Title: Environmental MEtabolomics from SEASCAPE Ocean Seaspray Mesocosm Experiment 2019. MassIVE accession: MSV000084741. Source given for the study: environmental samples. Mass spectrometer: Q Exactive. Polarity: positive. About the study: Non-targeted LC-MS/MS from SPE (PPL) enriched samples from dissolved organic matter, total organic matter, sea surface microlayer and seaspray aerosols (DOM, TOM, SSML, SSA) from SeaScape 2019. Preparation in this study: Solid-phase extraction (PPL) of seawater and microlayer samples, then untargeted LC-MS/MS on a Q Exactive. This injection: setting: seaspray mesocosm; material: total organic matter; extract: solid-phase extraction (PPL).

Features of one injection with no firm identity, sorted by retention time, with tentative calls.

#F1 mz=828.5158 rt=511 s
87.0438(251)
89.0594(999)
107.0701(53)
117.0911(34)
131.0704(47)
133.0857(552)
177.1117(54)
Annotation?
[M+NH4]+ of C36H74O19, probably OCCOCCOCCOCCOCCOCCOCCOCCOCCOCCOCCOCCOCCOCCOCCOCCOCCOCCO. Likely class: Organooxygen compounds. (p = 0.70).
Possible structures for C36H74O19 [M+NH4]+ (probability): OCCOCCOCCOCCOCCOCCOCCOCCOCCOCCOCCOCCOCCOCCOCCOCCOCCOCCO, p=0.70; none of these, p=0.30
Fragment ions: 87.0438 C4H7O2+; 89.0594 C4H9O2+; 107.0701 C4H11O3+; 131.0704 C6H11O3+; 133.0857 C6H13O3+; 177.1117 C8H17O4+

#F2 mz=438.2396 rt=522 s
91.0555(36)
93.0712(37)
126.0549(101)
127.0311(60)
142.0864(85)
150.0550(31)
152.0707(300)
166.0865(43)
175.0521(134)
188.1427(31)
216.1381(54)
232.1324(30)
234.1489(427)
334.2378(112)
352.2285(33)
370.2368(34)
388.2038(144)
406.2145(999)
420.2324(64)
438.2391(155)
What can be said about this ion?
Neutral losses: CH4O to 406.2145. Low-mass fragments fit 152.0707 C8H10NO2+, 142.0864 C7H12NO2+, 126.0549 C6H8NO2+. Ranked ion formulas (unconfirmed): C23H37NO5P+ 0.31. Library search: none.

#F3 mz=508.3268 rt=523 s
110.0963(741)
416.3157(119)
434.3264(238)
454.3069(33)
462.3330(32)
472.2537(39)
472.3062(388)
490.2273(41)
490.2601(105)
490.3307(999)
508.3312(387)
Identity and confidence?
Ion formula probably C28H46NO7+. (p = 0.51).
Fragment ions: 110.0963 C7H12N+; 416.3157 C26H42NO3+ (C2H4O4 lost); 434.3264 C26H44NO4+ (C2H2O3 lost); 472.3062 C28H42NO5+ (2 H2O lost); 508.3312 C28H46NO7+ precursor

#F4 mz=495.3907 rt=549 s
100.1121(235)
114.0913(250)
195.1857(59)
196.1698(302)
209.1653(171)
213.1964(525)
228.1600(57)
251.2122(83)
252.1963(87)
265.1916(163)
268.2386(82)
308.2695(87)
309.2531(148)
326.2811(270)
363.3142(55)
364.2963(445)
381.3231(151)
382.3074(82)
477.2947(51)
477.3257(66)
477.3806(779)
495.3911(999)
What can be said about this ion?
Likely formula C27H50N4O4 ([M+H]+, ion C27H51N4O4+). (p = 0.89).
Fragment ions: 100.1121 C6H14N+; 114.0913 C6H12NO+; 195.1857 C12H23N2+; 196.1698 C12H22NO+; 209.1653 C12H21N2O+; 213.1964 C12H25N2O+; 228.1600 C12H22NO3+; 251.2122 C15H27N2O+; 252.1963 C15H26NO2+; 265.1916 C15H25N2O2+; 268.2386 C15H30N3O+; 308.2695 C18H34N3O+; 309.2531 C18H33N2O2+; 364.2963 C21H38N3O2+; 381.3231 C21H41N4O2+; 477.3806 C27H49N4O3+ (H2O lost); 495.3911 C27H51N4O4+ precursor

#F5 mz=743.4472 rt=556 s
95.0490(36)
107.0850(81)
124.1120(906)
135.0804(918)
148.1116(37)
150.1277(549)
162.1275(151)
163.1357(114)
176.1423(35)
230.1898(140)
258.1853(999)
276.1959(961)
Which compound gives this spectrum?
Low-mass fragments fit 162.1275 C11H16N+, 150.1277 C10H16N+, 135.0804 C9H11O+, 124.1120 C8H14N+, 107.0850 C8H11+. Ranked ion formulas (unconfirmed): C41H63N2O10+ 0.26. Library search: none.

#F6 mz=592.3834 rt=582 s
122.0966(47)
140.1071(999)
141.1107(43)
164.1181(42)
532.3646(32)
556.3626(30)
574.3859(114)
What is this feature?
Ion formula probably C33H54NO8+. A better scan would help confirm this. (p = 0.85).
Fragment ions: 122.0966 C8H12N+; 140.1071 C8H14NO+

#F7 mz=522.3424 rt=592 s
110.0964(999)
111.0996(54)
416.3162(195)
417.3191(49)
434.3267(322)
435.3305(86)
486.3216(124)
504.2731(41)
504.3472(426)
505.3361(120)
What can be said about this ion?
Likely formula C29H47NO7 ([M+H]+, ion C29H48NO7+). A better scan would help confirm this. (p = 0.76).
Fragment ions: 110.0964 C7H12N+; 416.3162 C26H42NO3+; 434.3267 C26H44NO4+ (C3H4O3 lost); 486.3216 C29H44NO5+ (2 H2O lost)

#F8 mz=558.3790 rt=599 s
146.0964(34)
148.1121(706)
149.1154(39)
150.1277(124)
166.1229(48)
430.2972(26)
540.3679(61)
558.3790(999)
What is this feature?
Ion formula probably C33H52NO6+. This ion alone may not settle the call. (p = 0.70).
Fragment ions: 146.0964 C10H12N+; 148.1121 C10H14N+; 150.1277 C10H16N+; 166.1229 C10H16NO+; 540.3679 C33H50NO5+ (H2O lost); 558.3790 C33H52NO6+ precursor

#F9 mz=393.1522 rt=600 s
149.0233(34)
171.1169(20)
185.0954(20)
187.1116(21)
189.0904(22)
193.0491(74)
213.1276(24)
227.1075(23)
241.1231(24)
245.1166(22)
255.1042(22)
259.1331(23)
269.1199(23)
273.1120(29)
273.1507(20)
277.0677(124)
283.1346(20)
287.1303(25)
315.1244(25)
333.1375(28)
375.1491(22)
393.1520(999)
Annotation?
Ion formula probably C18H26NaO8+. (p = 0.60).
Fragment ions: 149.0233 C8H5O3+; 171.1169 C13H15+; 185.0954 C13H13O+; 187.1116 C13H15O+; 189.0904 C12H13O2+; 193.0491 C10H9O4+; 213.1276 C15H17O+; 227.1075 C15H15O2+; 241.1231 C16H17O2+; 245.1166 C15H17O3+; 259.1331 C16H19O3+; 273.1120 C16H17O4+; 277.0677 C12H14NaO6+; 393.1520 C18H26NaO8+ precursor

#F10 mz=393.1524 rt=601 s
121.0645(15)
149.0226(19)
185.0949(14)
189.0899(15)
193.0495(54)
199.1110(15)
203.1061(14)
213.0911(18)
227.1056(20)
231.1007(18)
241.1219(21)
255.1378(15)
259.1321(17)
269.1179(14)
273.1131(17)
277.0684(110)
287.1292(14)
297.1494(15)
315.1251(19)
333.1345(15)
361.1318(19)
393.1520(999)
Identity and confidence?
Ion formula probably C18H26NaO8+. (p = 0.61).
Fragment ions: 121.0645 C8H9O+; 149.0226 C8H5O3+; 193.0495 C10H9O4+; 199.1110 C14H15O+; 203.1061 C13H15O2+; 213.0911 C14H13O2+; 227.1056 C15H15O2+; 231.1007 C14H15O3+; 241.1219 C16H17O2+; 255.1378 C17H19O2+; 259.1321 C16H19O3+; 269.1179 C17H17O3+; 277.0684 C12H14NaO6+; 393.1520 C18H26NaO8+ precursor

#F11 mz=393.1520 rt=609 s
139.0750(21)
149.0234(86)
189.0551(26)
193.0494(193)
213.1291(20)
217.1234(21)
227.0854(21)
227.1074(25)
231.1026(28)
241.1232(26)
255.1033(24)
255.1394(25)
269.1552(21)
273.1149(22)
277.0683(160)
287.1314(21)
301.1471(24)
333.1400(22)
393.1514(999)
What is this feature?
Ion formula probably C18H26NaO8+. (p = 0.51).
Fragment ions: 139.0750 C8H11O2+; 149.0234 C8H5O3+; 189.0551 C11H9O3+; 193.0494 C10H9O4+; 227.1074 C15H15O2+; 277.0683 C12H14NaO6+; 393.1514 C18H26NaO8+ precursor

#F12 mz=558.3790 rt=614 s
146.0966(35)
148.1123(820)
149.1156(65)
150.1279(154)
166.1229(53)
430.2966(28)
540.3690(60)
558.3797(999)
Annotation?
Low-mass fragments fit 166.1229 C10H16NO+, 150.1279 C10H16N+, 148.1123 C10H14N+. No confident formula. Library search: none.

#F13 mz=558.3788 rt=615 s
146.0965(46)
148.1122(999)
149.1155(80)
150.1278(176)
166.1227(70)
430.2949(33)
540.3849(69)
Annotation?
Ranked ion formulas (unconfirmed): C33H52NO6+ 0.88. Assuming C33H52NO6+: main product ions: 166.1227 C10H16NO+, 150.1278 C10H16N+, 148.1122 C10H14N+, 146.0965 C10H12N+. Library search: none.

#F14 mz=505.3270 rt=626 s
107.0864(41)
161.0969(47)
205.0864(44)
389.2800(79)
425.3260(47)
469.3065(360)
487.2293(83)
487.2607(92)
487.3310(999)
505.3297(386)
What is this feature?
Ion formula C28H45N2O6+; adduct and structure open. A better scan would help confirm this. Much of the strong signal is not assigned to this ion.

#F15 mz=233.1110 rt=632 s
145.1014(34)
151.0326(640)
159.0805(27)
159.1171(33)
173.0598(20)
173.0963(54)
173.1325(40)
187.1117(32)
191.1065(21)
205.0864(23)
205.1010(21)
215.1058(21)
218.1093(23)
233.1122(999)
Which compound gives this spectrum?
Low-mass fragments fit 173.1325 C13H17+, 159.1171 C12H15+, 145.1014 C11H13+. Ranked ion formulas (unconfirmed): C13H17N2S+ 0.50. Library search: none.

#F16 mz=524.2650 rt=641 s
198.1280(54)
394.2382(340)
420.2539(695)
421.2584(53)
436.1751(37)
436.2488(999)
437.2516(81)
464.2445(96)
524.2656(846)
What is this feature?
Ion formula probably C30H38NO7+. (p = 0.69).
Fragment ions: 198.1280 C14H16N+; 394.2382 C25H32NO3+; 420.2539 C27H34NO3+; 436.2488 C27H34NO4+ (C3H4O3 lost); 464.2445 C28H34NO5+ (C2H4O2 lost); 524.2656 C30H38NO7+ precursor

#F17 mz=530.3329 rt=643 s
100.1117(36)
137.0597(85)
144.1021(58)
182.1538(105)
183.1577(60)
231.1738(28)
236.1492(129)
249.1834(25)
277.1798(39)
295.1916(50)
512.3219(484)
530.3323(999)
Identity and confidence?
Neutral losses: H2O to 512.3219. Low-mass fragments fit 144.1021 C7H14NO2+, 137.0597 C8H9O2+, 100.1117 C6H14N+. No confident formula. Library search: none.

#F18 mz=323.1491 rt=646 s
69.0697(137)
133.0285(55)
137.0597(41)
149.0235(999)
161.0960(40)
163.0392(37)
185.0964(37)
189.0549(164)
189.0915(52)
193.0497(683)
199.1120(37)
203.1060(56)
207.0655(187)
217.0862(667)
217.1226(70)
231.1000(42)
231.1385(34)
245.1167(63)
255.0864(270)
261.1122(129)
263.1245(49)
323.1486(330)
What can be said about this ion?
Likely formula C17H22O6 ([M+H]+, ion C17H23O6+). (p = 0.83).
Fragment ions: 69.0697 C5H9+; 133.0285 C8H5O2+; 137.0597 C8H9O2+; 149.0235 C8H5O3+; 189.0549 C11H9O3+; 189.0915 C12H13O2+; 193.0497 C10H9O4+; 203.1060 C13H15O2+; 207.0655 C11H11O4+; 217.0862 C13H13O3+; 217.1226 C14H17O2+; 245.1167 C15H17O3+ (C2H6O3 lost); 255.0864 C12H15O6+ (C5H8 lost); 261.1122 C15H17O4+ (C2H6O2 lost); 323.1486 C17H23O6+ precursor

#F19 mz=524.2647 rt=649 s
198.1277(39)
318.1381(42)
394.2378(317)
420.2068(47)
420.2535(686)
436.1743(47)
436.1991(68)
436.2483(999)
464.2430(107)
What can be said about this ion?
Ion formula probably C30H38NO7+. (p = 0.69).
Fragment ions: 394.2378 C25H32NO3+; 420.2535 C27H34NO3+; 436.1743 C25H26NO6+ (C5H12O lost); 436.2483 C27H34NO4+ (C3H4O3 lost); 464.2430 C28H34NO5+ (C2H4O2 lost)

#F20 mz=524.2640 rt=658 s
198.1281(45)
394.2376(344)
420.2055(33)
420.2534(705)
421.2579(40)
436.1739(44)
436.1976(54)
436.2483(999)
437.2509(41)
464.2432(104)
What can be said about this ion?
Ion formula probably C30H38NO7+. (p = 0.69).
Fragment ions: 198.1281 C14H16N+; 394.2376 C25H32NO3+; 420.2534 C27H34NO3+; 436.2483 C27H34NO4+ (C3H4O3 lost); 464.2432 C28H34NO5+ (C2H4O2 lost)

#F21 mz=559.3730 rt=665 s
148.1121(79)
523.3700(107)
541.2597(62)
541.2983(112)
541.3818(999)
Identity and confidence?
Ion formula probably C32H51N2O6+. A better scan would help confirm this.

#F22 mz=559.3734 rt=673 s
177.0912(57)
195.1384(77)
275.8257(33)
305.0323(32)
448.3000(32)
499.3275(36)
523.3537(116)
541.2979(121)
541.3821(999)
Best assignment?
Ion formula probably C32H51N2O6+. A better scan would help confirm this.
